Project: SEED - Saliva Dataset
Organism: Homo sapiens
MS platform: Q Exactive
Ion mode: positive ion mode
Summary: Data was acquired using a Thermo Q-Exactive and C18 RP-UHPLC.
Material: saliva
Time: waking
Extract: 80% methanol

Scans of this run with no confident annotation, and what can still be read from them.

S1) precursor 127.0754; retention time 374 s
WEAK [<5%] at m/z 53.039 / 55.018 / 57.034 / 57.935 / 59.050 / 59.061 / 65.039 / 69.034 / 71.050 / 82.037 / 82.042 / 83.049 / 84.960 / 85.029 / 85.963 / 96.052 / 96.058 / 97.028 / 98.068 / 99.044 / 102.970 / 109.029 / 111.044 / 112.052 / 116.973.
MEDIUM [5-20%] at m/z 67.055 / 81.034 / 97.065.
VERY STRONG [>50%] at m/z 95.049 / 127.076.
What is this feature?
Ion C7H11O2+, likely [M+H]+ of C7H10O2; structure open. (p = 0.75).
Peaks: 127.076 = C7H11O2+ (precursor) | 97.065 = C6H9O+ loss of CH2O | 95.049 = C6H7O+ loss of CH4O | 81.034 = C5H5O+ loss of C2H6O | 71.050 = C4H7O+ loss of C3H4O | 67.055 = C5H7+ loss of C2H4O2 | 53.039 = C4H5+ loss of C3H6O2

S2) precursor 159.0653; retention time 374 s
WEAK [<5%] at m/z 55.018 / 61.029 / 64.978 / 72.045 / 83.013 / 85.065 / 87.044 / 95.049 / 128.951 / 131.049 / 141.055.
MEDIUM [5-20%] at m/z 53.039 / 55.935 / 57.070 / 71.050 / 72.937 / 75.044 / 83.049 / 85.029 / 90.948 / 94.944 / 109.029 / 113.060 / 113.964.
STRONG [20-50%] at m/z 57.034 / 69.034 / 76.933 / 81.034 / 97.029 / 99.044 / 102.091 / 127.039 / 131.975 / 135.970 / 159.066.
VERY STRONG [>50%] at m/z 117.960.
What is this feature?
Ion C7H11O4+, likely [M+H]+ of C7H10O4; structure open. (p = 0.75).
Peaks: 159.066 = C7H11O4+ (precursor) | 141.055 = C7H9O3+ loss of H2O | 127.039 = C6H7O3+ loss of CH4O | 113.060 = C6H9O2+ loss of CH2O2 | 109.029 = C6H5O2+ loss of CH6O2 | 99.044 = C5H7O2+ loss of C2H4O2 | 97.029 = C5H5O2+ loss of C2H6O2 | 85.065 = C5H9O+ loss of C2H2O3 | 85.029 = C4H5O2+ loss of C3H6O2 | 83.049 = C5H7O+ loss of C2H4O3 | 81.034 = C5H5O+ loss of C2H6O3 | 75.044 = C3H7O2+ loss of C4H4O2 | 71.050 = C4H7O+ loss of C3H4O3 | 69.034 = C4H5O+ loss of C3H6O3 | 61.029 = C2H5O2+ loss of C5H6O2 | 57.070 = C4H9+ loss of C3H2O4 | 57.034 = C3H5O+ loss of C4H6O3 | 55.018 = C3H3O+ loss of C4H8O3 | 53.039 = C4H5+ loss of C3H6O4

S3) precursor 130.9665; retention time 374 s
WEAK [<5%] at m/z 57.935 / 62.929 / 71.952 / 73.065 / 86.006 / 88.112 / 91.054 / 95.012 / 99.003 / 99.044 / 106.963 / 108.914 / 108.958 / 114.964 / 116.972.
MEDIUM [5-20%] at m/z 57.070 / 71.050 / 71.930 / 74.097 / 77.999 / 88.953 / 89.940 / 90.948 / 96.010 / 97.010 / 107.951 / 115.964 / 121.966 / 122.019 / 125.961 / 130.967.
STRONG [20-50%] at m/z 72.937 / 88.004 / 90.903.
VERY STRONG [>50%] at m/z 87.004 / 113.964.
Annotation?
Likely iron adduct ion: FeC2H5NO2+. (p = 0.97)

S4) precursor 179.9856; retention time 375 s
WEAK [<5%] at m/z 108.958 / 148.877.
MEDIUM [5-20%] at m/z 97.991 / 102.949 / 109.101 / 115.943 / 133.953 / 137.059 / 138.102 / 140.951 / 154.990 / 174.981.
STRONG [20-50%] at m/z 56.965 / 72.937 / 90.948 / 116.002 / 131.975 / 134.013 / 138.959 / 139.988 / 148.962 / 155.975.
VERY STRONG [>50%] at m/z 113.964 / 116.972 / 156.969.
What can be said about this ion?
Likely iron adduct ion: FeC5H6N3O+. (p = 0.94)

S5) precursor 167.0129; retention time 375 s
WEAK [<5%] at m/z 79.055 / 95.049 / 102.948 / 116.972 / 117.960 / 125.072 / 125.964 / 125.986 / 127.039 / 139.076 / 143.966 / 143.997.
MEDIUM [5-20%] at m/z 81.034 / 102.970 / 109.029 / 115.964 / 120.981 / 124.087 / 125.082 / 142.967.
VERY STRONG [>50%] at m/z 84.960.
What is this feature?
Likely inorganic or metal-containing ion. (p = 0.80)

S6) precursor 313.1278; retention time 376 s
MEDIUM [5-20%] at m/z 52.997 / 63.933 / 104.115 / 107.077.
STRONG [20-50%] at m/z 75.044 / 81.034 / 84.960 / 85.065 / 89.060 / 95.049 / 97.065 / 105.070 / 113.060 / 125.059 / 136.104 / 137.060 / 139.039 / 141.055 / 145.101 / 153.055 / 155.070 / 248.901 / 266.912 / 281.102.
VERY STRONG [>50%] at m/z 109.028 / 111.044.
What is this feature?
Tentative composition C15H21O7+. (p = 0.57).
Structure candidates for C15H20O7 [M+H]+, most likely first: CCC(C)(C)C(=O)OC1C2OC(=O)C3C2OC1C3C(=O)OC 0.14 | other 0.86
Peaks: 281.102 = C14H17O6+ loss of CH4O | 155.070 = C8H11O3+ loss of C7H10O4 | 153.055 = C8H9O3+ loss of C7H12O4 | 145.101 = C11H13+ loss of C4H8O7 | 141.055 = C7H9O3+ loss of C8H12O4 | 139.039 = C7H7O3+ loss of C8H14O4 | 137.060 = C8H9O2+ loss of C7H12O5 | 125.059 = C7H9O2+ loss of C8H12O5 | 113.060 = C6H9O2+ | 111.044 = C6H7O2+ | 109.028 = C6H5O2+ | 105.070 = C8H9+ | 97.065 = C6H9O+ | 95.049 = C6H7O+ | 89.060 = C4H9O2+ | 85.065 = C5H9O+ | 81.034 = C5H5O+ | 75.044 = C3H7O2+

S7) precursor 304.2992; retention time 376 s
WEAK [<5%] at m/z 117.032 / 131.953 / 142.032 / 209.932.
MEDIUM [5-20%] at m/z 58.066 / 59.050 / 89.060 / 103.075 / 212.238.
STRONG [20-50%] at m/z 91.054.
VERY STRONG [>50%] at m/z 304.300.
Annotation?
Benzododecinium, CCCCCCCCCCCC[N+](C)(C)Cc1ccccc1 or a close isomer (C21H38N, [M]+). Likely class: Benzene and substituted derivatives. A better scan would help confirm this. (p = 0.91).
Structure candidates for C21H38N [M]+, most likely first: Benzododecinium, CCCCCCCCCCCC[N+](C)(C)Cc1ccccc1 0.91 | other 0.09
Peaks: 304.300 = C21H38N+ (precursor) | 212.238 = C14H30N+ loss of C7H8 | 91.054 = C7H7+ | 58.066 = C3H8N+

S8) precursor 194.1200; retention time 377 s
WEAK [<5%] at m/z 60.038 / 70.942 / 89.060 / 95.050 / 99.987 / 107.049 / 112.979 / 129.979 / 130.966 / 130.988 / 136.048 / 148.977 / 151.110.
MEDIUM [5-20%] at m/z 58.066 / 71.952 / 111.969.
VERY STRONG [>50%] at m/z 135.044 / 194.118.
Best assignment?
Ion C11H16NO2+, likely [M+H]+ of C11H15NO2; structure open. (p = 0.86).
Structure candidates for C11H15NO2 [M+H]+, most likely first: Butyl 4-aminobenzoate, CCCCOC(=O)c1ccc(N)cc1 0.35 | pentyl pyridine-4-carboxylate, CCCCCOC(=O)c1ccncc1 0.04 | other 0.61
Peaks: 194.118 = C11H16NO2+ (precursor) | 135.044 = C8H7O2+ loss of C3H9N | 107.049 = C7H7O+ loss of C4H9NO | 58.066 = C3H8N+ loss of C8H8O2

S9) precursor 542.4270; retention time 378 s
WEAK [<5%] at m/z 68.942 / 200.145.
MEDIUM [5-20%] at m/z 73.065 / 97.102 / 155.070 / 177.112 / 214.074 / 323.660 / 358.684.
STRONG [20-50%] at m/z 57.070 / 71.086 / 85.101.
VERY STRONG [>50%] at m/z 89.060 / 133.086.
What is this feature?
[M+NH4]+ of C27H56O9; a weak lead is CCCCCCCCCCCOCCOCCOCCOCCOCCOCCOCCOCCO or something close to it. Likely class: Organooxygen compounds. (p = 0.59).
Structure candidates for C27H56O9 [M+NH4]+, most likely first: CCCCCCCCCCCOCCOCCOCCOCCOCCOCCOCCOCCO 0.59 | other 0.41
Peaks: 177.112 = C8H17O4+ | 155.070 = C8H11O3+ | 133.086 = C6H13O3+ | 97.102 = C7H13+ | 89.060 = C4H9O2+ | 85.101 = C6H13+ | 73.065 = C4H9O+ | 71.086 = C5H11+ | 57.070 = C4H9+

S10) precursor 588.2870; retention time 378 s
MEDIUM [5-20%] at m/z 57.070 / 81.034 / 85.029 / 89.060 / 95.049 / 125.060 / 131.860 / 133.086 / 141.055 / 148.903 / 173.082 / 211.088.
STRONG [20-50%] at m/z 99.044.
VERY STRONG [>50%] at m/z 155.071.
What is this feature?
Tentative composition C24H46NO15+. This ion alone may not settle the call. (p = 0.71).
Peaks: 173.082 = C8H13O4+ | 155.071 = C8H11O3+ | 141.055 = C7H9O3+ | 133.086 = C6H13O3+ | 125.060 = C7H9O2+ | 99.044 = C5H7O2+ | 95.049 = C6H7O+ | 89.060 = C4H9O2+ | 85.029 = C4H5O2+ | 81.034 = C5H5O+ | 57.070 = C4H9+

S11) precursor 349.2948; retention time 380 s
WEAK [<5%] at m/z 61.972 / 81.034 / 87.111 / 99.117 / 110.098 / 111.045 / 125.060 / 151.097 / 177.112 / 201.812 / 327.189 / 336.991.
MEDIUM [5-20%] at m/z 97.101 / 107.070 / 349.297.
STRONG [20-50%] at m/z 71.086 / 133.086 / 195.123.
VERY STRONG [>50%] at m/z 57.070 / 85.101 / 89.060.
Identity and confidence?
Likely 2-[2-[2-(2-undecoxyethoxy)ethoxy]ethoxy]ethanol, CCCCCCCCCCCOCCOCCOCCOCCO or a close isomer (C19H40O5, [M+H]+). Likely class: Organooxygen compounds. (p = 0.72).
Structure candidates for C19H40O5 [M+H]+, most likely first: 2-[2-[2-(2-undecoxyethoxy)ethoxy]ethoxy]ethanol, CCCCCCCCCCCOCCOCCOCCOCCO 0.72 | other 0.28
Peaks: 349.297 = C19H41O5+ (precursor) | 195.123 = C8H19O5+ loss of C11H22 | 107.070 = C4H11O3+ | 99.117 = C7H15+ | 97.101 = C7H13+ | 85.101 = C6H13+ | 71.086 = C5H11+ | 57.070 = C4H9+

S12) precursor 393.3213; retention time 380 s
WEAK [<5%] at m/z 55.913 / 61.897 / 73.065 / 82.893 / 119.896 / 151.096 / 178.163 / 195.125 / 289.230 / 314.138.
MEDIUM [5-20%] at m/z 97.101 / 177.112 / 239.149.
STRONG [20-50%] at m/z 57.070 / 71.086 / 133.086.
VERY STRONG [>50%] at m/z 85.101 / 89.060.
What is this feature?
Likely 2-[2-[2-[2-(2-undecoxyethoxy)ethoxy]ethoxy]ethoxy]ethanol, CCCCCCCCCCCOCCOCCOCCOCCOCCO or a close isomer (C21H44O6, [M+H]+). Likely class: Organooxygen compounds. (p = 0.71).
Structure candidates for C21H44O6 [M+H]+, most likely first: 2-[2-[2-[2-(2-undecoxyethoxy)ethoxy]ethoxy]ethoxy]ethanol, CCCCCCCCCCCOCCOCCOCCOCCOCCO 0.71 | other 0.29
Peaks: 239.149 = C10H23O6+ loss of C11H22 | 151.096 = C6H15O4+ | 97.101 = C7H13+ | 85.101 = C6H13+ | 71.086 = C5H11+ | 57.070 = C4H9+

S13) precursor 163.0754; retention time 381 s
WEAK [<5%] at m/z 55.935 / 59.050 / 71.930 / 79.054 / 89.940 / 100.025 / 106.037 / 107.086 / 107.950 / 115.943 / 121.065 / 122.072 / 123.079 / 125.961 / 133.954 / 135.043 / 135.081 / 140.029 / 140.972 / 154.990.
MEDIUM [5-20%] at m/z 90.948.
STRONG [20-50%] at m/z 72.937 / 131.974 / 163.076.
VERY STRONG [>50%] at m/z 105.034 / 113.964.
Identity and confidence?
Ion formula C10H11O2+; adduct and structure open. Some main peaks are unassigned, so the spectrum may be mixed.

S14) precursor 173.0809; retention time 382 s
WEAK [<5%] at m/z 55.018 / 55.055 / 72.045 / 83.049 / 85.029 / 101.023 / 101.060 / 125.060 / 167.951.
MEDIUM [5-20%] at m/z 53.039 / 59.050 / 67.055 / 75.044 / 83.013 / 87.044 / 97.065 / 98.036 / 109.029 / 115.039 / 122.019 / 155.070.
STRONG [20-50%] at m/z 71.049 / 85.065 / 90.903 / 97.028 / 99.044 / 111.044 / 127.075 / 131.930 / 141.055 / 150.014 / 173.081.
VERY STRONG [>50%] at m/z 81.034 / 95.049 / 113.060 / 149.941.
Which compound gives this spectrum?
Tentative composition C8H13O4+. (p = 0.85).
Peaks: 173.081 = C8H13O4+ (precursor) | 155.070 = C8H11O3+ loss of H2O | 141.055 = C7H9O3+ loss of CH4O | 127.075 = C7H11O2+ loss of CH2O2 | 115.039 = C5H7O3+ loss of C3H6O | 113.060 = C6H9O2+ loss of C2H4O2 | 111.044 = C6H7O2+ loss of C2H6O2 | 109.029 = C6H5O2+ loss of C2H8O2 | 99.044 = C5H7O2+ loss of C3H6O2 | 97.065 = C6H9O+ loss of C2H4O3 | 97.028 = C5H5O2+ loss of C3H8O2 | 95.049 = C6H7O+ loss of C2H6O3 | 87.044 = C4H7O2+ loss of C4H6O2 | 85.065 = C5H9O+ loss of C3H4O3 | 83.013 = C4H3O2+ loss of C4H10O2 | 81.034 = C5H5O+ loss of C3H8O3 | 75.044 = C3H7O2+ loss of C5H6O2 | 71.049 = C4H7O+ loss of C4H6O3 | 67.055 = C5H7+ loss of C3H6O4 | 59.050 = C3H7O+ loss of C5H6O3 | 55.055 = C4H7+ loss of C4H6O4 | 53.039 = C4H5+ loss of C4H8O4

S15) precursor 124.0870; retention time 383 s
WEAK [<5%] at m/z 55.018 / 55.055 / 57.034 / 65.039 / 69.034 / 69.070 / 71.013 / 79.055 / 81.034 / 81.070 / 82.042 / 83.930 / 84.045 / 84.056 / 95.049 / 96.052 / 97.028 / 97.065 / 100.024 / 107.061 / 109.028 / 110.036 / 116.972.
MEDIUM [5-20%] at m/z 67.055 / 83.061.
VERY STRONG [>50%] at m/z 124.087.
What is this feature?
Ion formula C6H10N3+; adduct and structure open.

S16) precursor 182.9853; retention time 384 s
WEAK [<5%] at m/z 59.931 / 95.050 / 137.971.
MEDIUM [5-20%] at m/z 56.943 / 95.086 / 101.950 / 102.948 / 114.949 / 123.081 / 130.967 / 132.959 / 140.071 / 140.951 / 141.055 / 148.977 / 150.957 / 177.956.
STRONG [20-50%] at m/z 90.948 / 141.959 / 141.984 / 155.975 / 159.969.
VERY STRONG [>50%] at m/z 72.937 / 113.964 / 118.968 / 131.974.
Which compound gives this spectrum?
Likely inorganic or metal-containing ion. (p = 0.80)
